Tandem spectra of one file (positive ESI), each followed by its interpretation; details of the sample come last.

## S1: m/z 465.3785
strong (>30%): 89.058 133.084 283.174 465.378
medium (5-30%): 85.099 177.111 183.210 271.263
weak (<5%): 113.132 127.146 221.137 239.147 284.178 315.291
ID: Low-mass fragments fit 113.132 C8H17+, 89.058 C4H9O2+. Possible markers: 89.058 (polyethylene glycol unit). tR 545 s.

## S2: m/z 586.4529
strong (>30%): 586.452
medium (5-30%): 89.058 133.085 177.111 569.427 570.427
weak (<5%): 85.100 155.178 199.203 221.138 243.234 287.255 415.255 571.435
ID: Ion C29H64NO10+, likely [M+NH4]+ of C29H60O10; structure open. tR 521 s.

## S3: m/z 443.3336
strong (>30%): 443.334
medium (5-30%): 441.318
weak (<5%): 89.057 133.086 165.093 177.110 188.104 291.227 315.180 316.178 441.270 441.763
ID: Composition C23H48NaO6+; not identified further. Another ion of the same compound would help confirm this. tR 532 s.

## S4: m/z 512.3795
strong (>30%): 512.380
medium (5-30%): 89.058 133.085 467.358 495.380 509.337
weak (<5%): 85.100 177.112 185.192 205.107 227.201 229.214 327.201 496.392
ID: Low-mass fragments fit 133.085 C6H13O3+, 85.100 C6H13+. Possible markers: 133.085 (polyethylene glycol unit). tR 525 s.

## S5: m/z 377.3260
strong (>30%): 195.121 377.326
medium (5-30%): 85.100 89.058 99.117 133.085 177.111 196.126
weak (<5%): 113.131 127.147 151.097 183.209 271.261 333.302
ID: Low-mass fragments fit 133.085 C6H13O3+, 127.147 C9H19+, 113.131 C8H17+, 99.117 C7H15+, 85.100 C6H13+. Possible markers: 133.085 (polyethylene glycol unit). tR 544 s.

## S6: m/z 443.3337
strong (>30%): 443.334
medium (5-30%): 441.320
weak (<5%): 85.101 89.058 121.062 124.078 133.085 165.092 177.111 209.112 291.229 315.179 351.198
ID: Low-mass fragments fit 133.085 C6H13O3+, 85.101 C6H13+. Possible markers: 133.085 (polyethylene glycol unit). tR 531 s.

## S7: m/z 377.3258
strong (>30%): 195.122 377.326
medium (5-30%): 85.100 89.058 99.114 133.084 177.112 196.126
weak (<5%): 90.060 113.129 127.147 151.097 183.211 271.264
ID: Low-mass fragments fit 127.147 C9H19+, 85.100 C6H13+. tR 545 s.

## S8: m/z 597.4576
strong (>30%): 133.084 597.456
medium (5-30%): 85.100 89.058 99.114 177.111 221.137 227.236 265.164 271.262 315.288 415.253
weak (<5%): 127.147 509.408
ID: Ion C31H65O10+, likely [M+H]+ of C31H64O10; structure open. Class: Organooxygen compounds. tR 543 s.
Structure candidates for C31H64O10 [M+H]+, most likely first: CCCCCCCCCCCCCOCCOCCOCCOCCOCCOCCOCCOCCOCCO 0.35; CCCCCCCCCCC(C)COCCOCCOCCOCCOCCOCCOCCOCCOCCO 0.04; CC(C)CCCCCCCCCCOCCOCCOCCOCCOCCOCCOCCOCCOCCO 0.04; CCCCCCCC(CCCCC)OCCOCCOCCOCCOCCOCCOCCOCCOCCO 0.03; something else 0.54
Peak formulas, by exact mass: 597.456 = C31H65O10+ precursor; 315.288 = C19H39O3+; 271.262 = C17H35O2+; 227.236 = C15H31O+; 221.137 = C10H21O5+; 133.084 = C6H13O3+; 127.147 = C9H19+; 89.058 = C4H9O2+; 85.100 = C6H13+

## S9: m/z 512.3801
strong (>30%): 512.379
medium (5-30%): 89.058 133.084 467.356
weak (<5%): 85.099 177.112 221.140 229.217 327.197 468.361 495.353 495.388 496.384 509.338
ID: Neutral losses: CH3NO to 467.356. tR 525 s.

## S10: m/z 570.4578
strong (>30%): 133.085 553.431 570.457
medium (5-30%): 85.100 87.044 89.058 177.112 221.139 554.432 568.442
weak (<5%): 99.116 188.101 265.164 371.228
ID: Low-mass fragments fit 133.085 C6H13O3+, 99.116 C7H15+, 87.044 C4H7O2+. Possible markers: 133.085 (polyethylene glycol unit). tR 533 s.

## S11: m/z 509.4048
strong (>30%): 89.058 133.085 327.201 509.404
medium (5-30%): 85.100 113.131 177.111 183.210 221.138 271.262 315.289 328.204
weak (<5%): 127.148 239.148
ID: Ion C27H57O8+, likely [M+H]+ of C27H56O8; structure open. tR 548 s.
Structure candidates for C27H56O8 [M+H]+, most likely first: CCCCCCCCCCCCCOCCOCCOCCOCCOCCOCCOCCO 0.27; CC(C)CCCCCCCCCCOCCOCCOCCOCCOCCOCCOCCO 0.11; something else 0.62
Peak formulas, by exact mass: 509.404 = C27H57O8+ precursor; 271.262 = C17H35O2+; 239.148 = C10H23O6+; 183.210 = C13H27+; 127.148 = C9H19+; 85.100 = C6H13+

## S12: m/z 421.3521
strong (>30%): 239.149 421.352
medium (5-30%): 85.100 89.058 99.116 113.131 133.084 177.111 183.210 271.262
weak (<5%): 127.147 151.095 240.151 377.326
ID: Low-mass fragments fit 127.147 C9H19+, 99.116 C7H15+, 89.058 C4H9O2+. Possible markers: 89.058 (polyethylene glycol unit). tR 544 s.

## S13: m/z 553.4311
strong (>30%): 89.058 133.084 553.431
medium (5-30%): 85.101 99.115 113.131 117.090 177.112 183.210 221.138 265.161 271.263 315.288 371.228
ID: Low-mass fragments fit 89.058 C4H9O2+, 85.101 C6H13+. Possible markers: 89.058 (polyethylene glycol unit). tR 548 s.

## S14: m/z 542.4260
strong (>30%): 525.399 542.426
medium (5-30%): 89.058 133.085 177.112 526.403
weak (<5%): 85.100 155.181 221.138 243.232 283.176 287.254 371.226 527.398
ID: Low-mass fragments fit 133.085 C6H13O3+, 89.058 C4H9O2+. Possible markers: 133.085 (polyethylene glycol unit), 89.058 (polyethylene glycol unit). tR 522 s.

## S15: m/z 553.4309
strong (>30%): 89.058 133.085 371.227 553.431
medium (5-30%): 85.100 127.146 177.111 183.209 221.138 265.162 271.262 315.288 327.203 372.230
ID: Low-mass fragments fit 85.100 C6H13+. tR 547 s.

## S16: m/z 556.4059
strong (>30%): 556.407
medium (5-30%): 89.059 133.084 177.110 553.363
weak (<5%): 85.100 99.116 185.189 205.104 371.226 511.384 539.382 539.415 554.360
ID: Neutral losses: CH3NO to 511.384. Low-mass fragments fit 99.116 C7H15+, 89.059 C4H9O2+, 85.100 C6H13+. Possible markers: 89.059 (polyethylene glycol unit). tR 525 s.

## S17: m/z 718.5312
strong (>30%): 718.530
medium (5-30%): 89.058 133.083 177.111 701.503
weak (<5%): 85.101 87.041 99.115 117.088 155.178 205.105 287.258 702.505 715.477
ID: Neutral losses: NH3 to 701.503. Low-mass fragments fit 89.058 C4H9O2+, 85.101 C6H13+. Possible markers: 89.058 (polyethylene glycol unit). tR 520 s.

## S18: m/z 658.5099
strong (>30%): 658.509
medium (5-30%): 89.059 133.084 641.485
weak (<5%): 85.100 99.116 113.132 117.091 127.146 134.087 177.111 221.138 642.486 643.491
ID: Low-mass fragments fit 113.132 C8H17+, 99.116 C7H15+, 89.059 C4H9O2+, 85.100 C6H13+. Possible markers: 89.059 (polyethylene glycol unit). tR 543 s.

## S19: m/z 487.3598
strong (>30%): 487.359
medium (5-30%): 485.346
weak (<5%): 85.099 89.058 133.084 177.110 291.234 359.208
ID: Composition C25H52NaO7+; not identified further. Another ion of the same compound would help confirm this. tR 534 s.

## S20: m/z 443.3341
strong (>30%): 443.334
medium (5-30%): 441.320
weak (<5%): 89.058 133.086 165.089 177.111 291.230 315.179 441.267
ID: Composition C23H48NaO6+; not identified further. Another ion of the same compound would help confirm this. tR 533 s.

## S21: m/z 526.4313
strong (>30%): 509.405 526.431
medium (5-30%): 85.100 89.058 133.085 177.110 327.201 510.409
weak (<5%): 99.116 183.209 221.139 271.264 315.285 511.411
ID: Low-mass fragments fit 133.085 C6H13O3+, 85.100 C6H13+. Possible markers: 133.085 (polyethylene glycol unit). tR 545 s.

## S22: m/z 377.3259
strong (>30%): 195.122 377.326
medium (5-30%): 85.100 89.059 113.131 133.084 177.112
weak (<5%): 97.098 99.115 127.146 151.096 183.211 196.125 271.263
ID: Low-mass fragments fit 113.131 C8H17+, 89.059 C4H9O2+, 85.100 C6H13+. Possible markers: 89.059 (polyethylene glycol unit). tR 543 s.

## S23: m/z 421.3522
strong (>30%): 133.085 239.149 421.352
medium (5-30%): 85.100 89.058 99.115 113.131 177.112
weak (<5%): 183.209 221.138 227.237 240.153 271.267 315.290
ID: Low-mass fragments fit 133.085 C6H13O3+, 113.131 C8H17+, 89.058 C4H9O2+. Possible markers: 133.085 (polyethylene glycol unit), 89.058 (polyethylene glycol unit). tR 545 s.

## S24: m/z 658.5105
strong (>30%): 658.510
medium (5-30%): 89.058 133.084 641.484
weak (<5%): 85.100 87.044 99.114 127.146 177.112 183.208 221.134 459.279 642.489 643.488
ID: Low-mass fragments fit 87.044 C4H7O2+, 85.100 C6H13+. tR 542 s.

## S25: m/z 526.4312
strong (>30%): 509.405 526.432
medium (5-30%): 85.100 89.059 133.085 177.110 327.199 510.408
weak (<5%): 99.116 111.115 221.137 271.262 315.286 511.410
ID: Low-mass fragments fit 133.085 C6H13O3+, 89.059 C4H9O2+. Possible markers: 133.085 (polyethylene glycol unit), 89.059 (polyethylene glycol unit). tR 544 s.

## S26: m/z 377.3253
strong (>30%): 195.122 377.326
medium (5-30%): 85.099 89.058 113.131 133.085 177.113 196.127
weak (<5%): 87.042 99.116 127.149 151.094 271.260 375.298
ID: Low-mass fragments fit 113.131 C8H17+, 99.116 C7H15+. tR 540 s.

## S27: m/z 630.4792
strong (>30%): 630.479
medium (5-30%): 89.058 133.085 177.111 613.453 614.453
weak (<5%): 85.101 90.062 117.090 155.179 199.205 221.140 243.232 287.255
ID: Low-mass fragments fit 133.085 C6H13O3+, 85.101 C6H13+. Possible markers: 133.085 (polyethylene glycol unit). tR 521 s.

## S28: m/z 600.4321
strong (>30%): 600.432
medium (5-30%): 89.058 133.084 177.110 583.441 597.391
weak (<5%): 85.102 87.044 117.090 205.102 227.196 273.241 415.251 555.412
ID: Low-mass fragments fit 89.058 C4H9O2+, 87.044 C4H7O2+. Possible markers: 89.058 (polyethylene glycol unit). tR 524 s.

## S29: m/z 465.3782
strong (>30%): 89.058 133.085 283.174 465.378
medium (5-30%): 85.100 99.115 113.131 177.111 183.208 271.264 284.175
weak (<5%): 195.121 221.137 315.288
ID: Ion C25H53O7+, likely [M+H]+ of C25H52O7; structure open. tR 547 s.
Structure candidates for C25H52O7 [M+H]+, most likely first: CCCCCCCCCCCCCOCCOCCOCCOCCOCCOCCO 0.34; CC(C)CCCCCCCCCCOCCOCCOCCOCCOCCOCCO 0.13; something else 0.53
Peak formulas, by exact mass: 465.378 = C25H53O7+ precursor; 315.288 = C19H39O3+; 195.121 = C8H19O5+; 183.208 = C13H27+; 113.131 = C8H17+; 85.100 = C6H13+

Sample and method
Mass spectrometer: maXis
This injection: method: maXis; run type: blank
Study: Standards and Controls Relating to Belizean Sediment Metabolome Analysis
